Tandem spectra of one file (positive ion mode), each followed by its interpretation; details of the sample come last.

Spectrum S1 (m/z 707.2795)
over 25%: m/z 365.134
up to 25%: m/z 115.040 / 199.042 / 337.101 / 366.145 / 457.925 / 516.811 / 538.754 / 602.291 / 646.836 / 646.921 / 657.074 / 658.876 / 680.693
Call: Ion formula probably C40H44NaO10+. Another ion of the same compound would help confirm this. RT 1.5 min.
Peak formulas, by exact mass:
  365.134: C20H22NaO5+

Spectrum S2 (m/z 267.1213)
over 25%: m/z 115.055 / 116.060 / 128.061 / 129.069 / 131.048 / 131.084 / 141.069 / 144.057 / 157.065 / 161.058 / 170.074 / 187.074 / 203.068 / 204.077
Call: Ion formula probably C14H19O5+. RT 3.5 min.
Peak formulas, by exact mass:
  204.077: C12H12O3+•
  187.074: C12H11O2+
  157.065: C11H9O+
  144.057: C10H8O+•
  141.069: C11H9+
  131.084: C10H11+
  131.048: C9H7O+
  129.069: C10H9+
  128.061: C10H8+•
  115.055: C9H7+

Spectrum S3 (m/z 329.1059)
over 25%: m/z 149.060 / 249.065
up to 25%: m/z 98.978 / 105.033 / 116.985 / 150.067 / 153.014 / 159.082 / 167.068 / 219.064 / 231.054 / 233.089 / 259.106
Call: Candidate ion formulas, none certain: C16H17N4O2S+ (68% of fragment height). RT 3.5 min.

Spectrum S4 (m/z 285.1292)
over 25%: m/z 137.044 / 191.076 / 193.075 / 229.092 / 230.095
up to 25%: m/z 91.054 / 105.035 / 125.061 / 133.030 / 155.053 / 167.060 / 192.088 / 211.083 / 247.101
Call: Small ions: 91.054 C7H7+. Commonly read as 91.054 (benzyl or tropylium), though other structures fit. RT 3.8 min.

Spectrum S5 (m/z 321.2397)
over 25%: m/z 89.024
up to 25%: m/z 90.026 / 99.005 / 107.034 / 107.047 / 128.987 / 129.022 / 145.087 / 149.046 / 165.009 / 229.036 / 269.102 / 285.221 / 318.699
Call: Ion formula probably C18H34NaO3+. Another ion of the same compound would help confirm this. RT 7.8 min.

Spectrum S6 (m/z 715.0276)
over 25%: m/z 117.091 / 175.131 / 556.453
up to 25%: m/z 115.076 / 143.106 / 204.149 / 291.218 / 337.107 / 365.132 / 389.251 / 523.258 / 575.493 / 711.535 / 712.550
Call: Small ions: 143.106 C8H15O2+, 115.076 C6H11O2+. RT 9.3 min.

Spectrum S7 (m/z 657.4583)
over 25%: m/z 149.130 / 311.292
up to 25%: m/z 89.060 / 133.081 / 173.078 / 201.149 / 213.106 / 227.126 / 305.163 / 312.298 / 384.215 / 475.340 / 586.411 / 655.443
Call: Small ions: 89.060 C4H9O2+. RT 9.5 min.

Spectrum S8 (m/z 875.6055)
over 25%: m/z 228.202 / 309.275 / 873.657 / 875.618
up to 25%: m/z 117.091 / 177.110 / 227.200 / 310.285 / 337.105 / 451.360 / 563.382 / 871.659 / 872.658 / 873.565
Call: Small ions: 117.091 C6H13O2+. RT 10.2 min.

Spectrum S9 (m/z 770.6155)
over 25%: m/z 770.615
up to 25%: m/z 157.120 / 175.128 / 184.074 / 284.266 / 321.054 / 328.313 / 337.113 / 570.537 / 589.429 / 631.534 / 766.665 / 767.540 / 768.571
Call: Not annotated. RT 10.3 min.

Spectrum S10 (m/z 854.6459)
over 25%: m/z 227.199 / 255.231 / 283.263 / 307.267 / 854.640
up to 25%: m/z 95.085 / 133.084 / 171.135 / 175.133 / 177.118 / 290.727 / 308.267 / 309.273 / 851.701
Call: Small ions: 95.085 C7H11+. RT 10.8 min.

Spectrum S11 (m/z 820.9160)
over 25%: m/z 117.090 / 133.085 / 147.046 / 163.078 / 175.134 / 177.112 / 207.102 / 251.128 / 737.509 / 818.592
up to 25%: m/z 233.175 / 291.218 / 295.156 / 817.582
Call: Small ions: 133.085 C6H13O3+. Commonly read as 133.085 (polyethylene glycol unit), though other structures fit. RT 10.9 min.

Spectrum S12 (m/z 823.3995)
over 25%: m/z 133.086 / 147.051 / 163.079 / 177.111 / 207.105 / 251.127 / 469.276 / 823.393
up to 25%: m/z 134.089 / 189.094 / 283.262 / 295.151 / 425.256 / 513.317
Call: Small ions: 133.086 C6H13O3+. Commonly read as 133.086 (polyethylene glycol unit), though other structures fit. RT 10.9 min.

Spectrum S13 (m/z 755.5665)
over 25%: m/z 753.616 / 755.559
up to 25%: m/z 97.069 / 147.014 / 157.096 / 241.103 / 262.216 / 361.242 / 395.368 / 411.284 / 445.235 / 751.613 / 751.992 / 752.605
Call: No annotation. RT 11.8 min.

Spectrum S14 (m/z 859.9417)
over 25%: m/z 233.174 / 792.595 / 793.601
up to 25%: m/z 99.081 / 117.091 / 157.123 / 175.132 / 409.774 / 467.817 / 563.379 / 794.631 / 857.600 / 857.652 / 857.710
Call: Small ions: 157.123 C9H17O2+, 117.091 C6H13O2+, 99.081 C6H11O+. RT 12.0 min.

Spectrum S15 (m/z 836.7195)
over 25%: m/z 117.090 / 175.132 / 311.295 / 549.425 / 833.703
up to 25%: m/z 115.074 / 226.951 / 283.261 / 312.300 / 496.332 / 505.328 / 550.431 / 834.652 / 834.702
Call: No annotation. RT 12.4 min.

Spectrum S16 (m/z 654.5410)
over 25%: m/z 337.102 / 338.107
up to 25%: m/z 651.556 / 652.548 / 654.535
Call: Ion formula probably C40H73NNaO4+. Another ion of the same compound would help confirm this. RT 12.4 min.

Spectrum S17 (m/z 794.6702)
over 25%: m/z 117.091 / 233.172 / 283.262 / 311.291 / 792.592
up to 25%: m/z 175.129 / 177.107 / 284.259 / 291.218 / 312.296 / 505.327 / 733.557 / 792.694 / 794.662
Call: Small ions: 117.091 C6H13O2+. RT 12.6 min.

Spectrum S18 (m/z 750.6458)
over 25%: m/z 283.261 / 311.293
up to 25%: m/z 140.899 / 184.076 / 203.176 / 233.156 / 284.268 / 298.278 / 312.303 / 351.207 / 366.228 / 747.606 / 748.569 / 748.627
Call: Candidate ion formulas, none certain: C41H89N3O6P+ (65% of fragment height). RT 12.7 min.

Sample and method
Source: Homo sapiens
Instrument: maXis
Study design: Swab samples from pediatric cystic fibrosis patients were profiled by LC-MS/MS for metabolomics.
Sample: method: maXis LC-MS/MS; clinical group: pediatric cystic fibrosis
Study: Pediatric CF samples
